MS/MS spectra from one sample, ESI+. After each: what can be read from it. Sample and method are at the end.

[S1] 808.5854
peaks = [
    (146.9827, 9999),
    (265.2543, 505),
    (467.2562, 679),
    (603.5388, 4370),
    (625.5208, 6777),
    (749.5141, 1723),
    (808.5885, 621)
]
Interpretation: The ion is C44H84NNaO8P+. Likely class: Glycerophospholipids. Eluted at 20.8 min.
Fragment ions: 808.5885 precursor; 749.5141 C41H75NaO8P+ (C3H9N lost); 603.5388 C39H71O4+; 467.2562 C23H41NaO6P+; 265.2543 C18H33O+; 146.9827 C2H5NaO4P+

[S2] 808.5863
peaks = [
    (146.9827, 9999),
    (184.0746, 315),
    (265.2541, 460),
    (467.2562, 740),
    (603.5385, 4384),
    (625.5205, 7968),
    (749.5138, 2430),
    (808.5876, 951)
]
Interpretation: The ion is C44H84NNaO8P+. Likely class: Glycerophospholipids. Eluted at 20.9 min.
Fragment ions: 808.5876 precursor; 749.5138 C41H75NaO8P+ (C3H9N lost); 603.5385 C39H71O4+; 467.2562 C23H41NaO6P+; 265.2541 C18H33O+; 146.9827 C2H5NaO4P+

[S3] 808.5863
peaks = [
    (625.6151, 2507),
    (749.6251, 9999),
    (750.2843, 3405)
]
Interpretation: The ion is C44H84NNaO8P+. A better scan would help confirm this. Some main peaks are unassigned, so the spectrum may be mixed. Eluted at 20.9 min.

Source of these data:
Sample origin: Homo sapiens
Acquired on: LTQ Orbitrap Velos
Sample: strain: HEK293T; treatment: viral protein NSP12 plasmid; time: 48 h; material: cells
Title: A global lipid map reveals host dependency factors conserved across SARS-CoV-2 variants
